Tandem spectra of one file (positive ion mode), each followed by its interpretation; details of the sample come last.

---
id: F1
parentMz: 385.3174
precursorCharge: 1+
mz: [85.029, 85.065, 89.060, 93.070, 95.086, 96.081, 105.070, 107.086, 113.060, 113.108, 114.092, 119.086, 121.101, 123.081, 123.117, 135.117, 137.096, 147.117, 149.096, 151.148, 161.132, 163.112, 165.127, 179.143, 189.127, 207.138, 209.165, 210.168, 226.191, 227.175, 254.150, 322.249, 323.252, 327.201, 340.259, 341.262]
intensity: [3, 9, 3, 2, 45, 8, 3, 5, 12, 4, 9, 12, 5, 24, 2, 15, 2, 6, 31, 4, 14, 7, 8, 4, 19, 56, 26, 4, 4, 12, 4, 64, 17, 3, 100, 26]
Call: Neutral losses: C2H7N to 340.259. Fragments with one fitting formula: 165.127 C11H17O+, 163.112 C11H15O+, 161.132 C12H17+, 149.096 C10H13O+, 147.117 C11H15+, 135.117 C10H15+, 119.086 C9H11+, 114.092 C6H12NO+, 113.060 C6H9O2+, 96.081 C6H10N+, 95.086 C7H11+, 85.065 C5H9O+. Tentative formulas, best first: C20H41N4O3+ (score 0.38, explains 90%). RT = 2.0 min

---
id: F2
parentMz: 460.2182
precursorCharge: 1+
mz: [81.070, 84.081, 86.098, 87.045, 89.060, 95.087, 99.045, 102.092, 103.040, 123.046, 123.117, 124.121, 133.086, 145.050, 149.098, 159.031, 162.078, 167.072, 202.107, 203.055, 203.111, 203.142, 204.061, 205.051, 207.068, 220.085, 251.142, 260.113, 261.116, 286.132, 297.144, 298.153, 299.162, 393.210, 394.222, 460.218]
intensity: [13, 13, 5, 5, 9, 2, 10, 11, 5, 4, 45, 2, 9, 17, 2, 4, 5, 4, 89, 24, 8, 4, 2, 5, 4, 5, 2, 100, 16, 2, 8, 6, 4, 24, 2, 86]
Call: Fragments with one fitting formula: 123.117 C9H15+, 102.092 C5H12NO+, 99.045 C5H7O2+, 89.060 C4H9O2+, 84.081 C5H10N+, 81.070 C6H9+. RT = 2.0 min

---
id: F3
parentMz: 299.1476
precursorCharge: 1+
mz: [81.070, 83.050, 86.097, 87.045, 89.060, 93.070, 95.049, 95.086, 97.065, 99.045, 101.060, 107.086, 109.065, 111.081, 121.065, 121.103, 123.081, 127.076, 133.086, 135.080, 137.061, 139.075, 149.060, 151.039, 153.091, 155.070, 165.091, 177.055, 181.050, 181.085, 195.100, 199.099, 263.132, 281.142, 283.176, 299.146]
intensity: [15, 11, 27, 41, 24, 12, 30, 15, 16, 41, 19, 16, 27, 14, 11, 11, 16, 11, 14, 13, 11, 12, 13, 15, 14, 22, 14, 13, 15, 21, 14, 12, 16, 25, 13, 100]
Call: Neutral losses: C6H10O4 to 153.091. Fragments with one fitting formula: 155.070 C8H11O3+, 133.086 C6H13O3+, 127.076 C7H11O2+, 121.065 C8H9O+, 111.081 C7H11O+, 109.065 C7H9O+, 107.086 C8H11+, 101.060 C5H9O2+, 99.045 C5H7O2+, 97.065 C6H9O+, 95.086 C7H11+, 95.049 C6H7O+, 93.070 C7H9+, 89.060 C4H9O2+, 87.045 C4H7O2+, 86.097 C5H12N+, 83.050 C5H7O+, 81.070 C6H9+. Commonly read as 133.086 (polyethylene glycol unit), 89.060 (polyethylene glycol unit), 86.097 (leucine or isoleucine immonium), though other structures fit. RT = 2.0 min

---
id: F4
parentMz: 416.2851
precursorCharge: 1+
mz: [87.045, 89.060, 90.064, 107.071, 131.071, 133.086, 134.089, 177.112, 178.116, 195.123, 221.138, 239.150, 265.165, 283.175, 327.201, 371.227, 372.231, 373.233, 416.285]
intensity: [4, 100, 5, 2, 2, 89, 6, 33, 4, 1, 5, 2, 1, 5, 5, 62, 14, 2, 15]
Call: Ion C18H42NO9+, likely [M+NH4]+ of C18H38O9; structure open. Class: Organooxygen compounds. Confidence 0.84. RT = 2.0 min.
Chance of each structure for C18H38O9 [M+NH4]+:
  0.41 3,6,9,12,15,18,21,24-octaoxahexacosan-1-ol, CCOCCOCCOCCOCCOCCOCCOCCOCCO
  0.59 something else
Peaks:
  m/z 416.285 C18H42NO9+ precursor
  m/z 371.227 C16H35O9+ (loss of C2H7N)
  m/z 327.201 C14H31O8+ (loss of C4H11NO)
  m/z 283.175 C12H27O7+ (loss of C6H15NO2)
  m/z 221.138 C10H21O5+ (loss of C8H21NO4)
  m/z 177.112 C8H17O4+
  m/z 133.086 C6H13O3+
  m/z 89.060 C4H9O2+

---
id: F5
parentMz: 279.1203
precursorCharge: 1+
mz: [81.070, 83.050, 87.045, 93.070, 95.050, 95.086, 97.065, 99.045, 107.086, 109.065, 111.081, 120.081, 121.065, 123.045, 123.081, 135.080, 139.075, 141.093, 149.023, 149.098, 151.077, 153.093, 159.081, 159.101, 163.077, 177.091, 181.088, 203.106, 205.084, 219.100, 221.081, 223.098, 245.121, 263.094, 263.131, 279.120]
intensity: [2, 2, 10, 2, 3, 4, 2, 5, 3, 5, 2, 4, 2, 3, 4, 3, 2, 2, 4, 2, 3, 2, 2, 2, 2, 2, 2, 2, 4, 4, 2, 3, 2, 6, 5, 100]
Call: Neutral losses: C2H4O2 to 219.100. Fragments with one fitting formula: 159.101 C8H15O3+, 123.045 C7H7O2+, 121.065 C8H9O+, 120.081 C8H10N+, 111.081 C7H11O+, 109.065 C7H9O+, 107.086 C8H11+, 99.045 C5H7O2+, 97.065 C6H9O+, 95.086 C7H11+, 95.050 C6H7O+, 93.070 C7H9+, 87.045 C4H7O2+, 81.070 C6H9+. Commonly read as 120.081 (phenylalanine immonium), though other structures fit. RT = 2.1 min

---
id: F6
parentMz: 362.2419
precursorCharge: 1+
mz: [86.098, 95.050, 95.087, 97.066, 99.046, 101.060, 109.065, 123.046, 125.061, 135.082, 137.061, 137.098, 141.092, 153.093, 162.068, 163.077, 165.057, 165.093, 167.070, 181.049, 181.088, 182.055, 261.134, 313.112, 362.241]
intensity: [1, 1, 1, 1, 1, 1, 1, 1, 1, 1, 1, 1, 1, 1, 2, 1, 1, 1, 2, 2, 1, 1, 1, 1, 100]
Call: Ion formula probably C18H33N3NaO3+. Another ion of the same compound would help confirm this. RT = 2.1 min

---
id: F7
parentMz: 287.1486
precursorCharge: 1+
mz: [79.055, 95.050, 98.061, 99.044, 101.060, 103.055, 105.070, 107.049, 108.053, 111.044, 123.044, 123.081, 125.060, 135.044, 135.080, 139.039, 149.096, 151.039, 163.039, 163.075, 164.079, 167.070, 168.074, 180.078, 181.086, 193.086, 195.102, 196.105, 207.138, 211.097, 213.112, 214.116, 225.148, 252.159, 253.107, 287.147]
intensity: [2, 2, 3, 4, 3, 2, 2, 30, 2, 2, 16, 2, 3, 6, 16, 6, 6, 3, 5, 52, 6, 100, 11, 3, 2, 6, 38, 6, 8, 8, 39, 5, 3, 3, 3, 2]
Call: Ion C14H23O6+, likely [M+H]+ of C14H22O6; structure open. Confidence 0.88. RT = 2.1 min.
Chance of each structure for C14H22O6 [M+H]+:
  0.14 COc1cc(CCCO)cc(OC)c1OC(CO)CO
  0.86 something else
Peaks:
  m/z 287.147 C14H23O6+ precursor
  m/z 213.112 C11H17O4+ (loss of C3H6O2)
  m/z 211.097 C11H15O4+ (loss of C3H8O2)
  m/z 207.138 C13H19O2+ (loss of CH4O4)
  m/z 195.102 C11H15O3+ (loss of C3H8O3)
  m/z 193.086 C11H13O3+ (loss of C3H10O3)
  m/z 167.070 C9H11O3+ (loss of C5H12O3)
  m/z 149.096 C10H13O+ (loss of C4H10O5)
  m/z 139.039 C7H7O3+ (loss of C7H16O3)
  m/z 135.044 C8H7O2+ (loss of C6H16O4)
  m/z 123.044 C7H7O2+ (loss of C7H16O4)
  m/z 107.049 C7H7O+ (loss of C7H16O5)

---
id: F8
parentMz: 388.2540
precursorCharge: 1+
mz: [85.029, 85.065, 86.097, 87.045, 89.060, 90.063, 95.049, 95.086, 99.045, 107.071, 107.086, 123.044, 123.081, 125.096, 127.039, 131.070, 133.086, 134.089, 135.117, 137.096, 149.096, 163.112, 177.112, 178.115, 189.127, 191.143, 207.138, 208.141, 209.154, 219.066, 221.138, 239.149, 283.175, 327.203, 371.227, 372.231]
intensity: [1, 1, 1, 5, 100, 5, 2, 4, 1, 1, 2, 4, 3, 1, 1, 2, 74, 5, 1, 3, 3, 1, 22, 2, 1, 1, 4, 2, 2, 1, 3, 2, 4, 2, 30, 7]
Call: [M+NH4]+ of C16H34O9, probably Octaethylene glycol, OCCOCCOCCOCCOCCOCCOCCOCCO. Class: Organooxygen compounds. Confidence 0.88. RT = 2.1 min.
Chance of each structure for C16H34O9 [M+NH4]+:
  0.88 Octaethylene glycol, OCCOCCOCCOCCOCCOCCOCCOCCO
  0.12 something else
Peaks:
  m/z 371.227 C16H35O9+ (loss of NH3)
  m/z 177.112 C8H17O4+ (piece *CCOCCOCCOCCO)
  m/z 133.086 C6H13O3+ (piece *CCOCCOCCO)
  m/z 89.060 C4H9O2+ (piece *CCOCCO)
  m/z 87.045 C4H7O2+

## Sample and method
Listed for the study as a whole: Homo sapiens, environmental samples
MS platform: Orbitrap (Q-Exactive)
Preparation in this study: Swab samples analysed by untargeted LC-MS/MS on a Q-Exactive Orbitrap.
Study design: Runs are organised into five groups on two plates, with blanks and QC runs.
This injection: material: swab
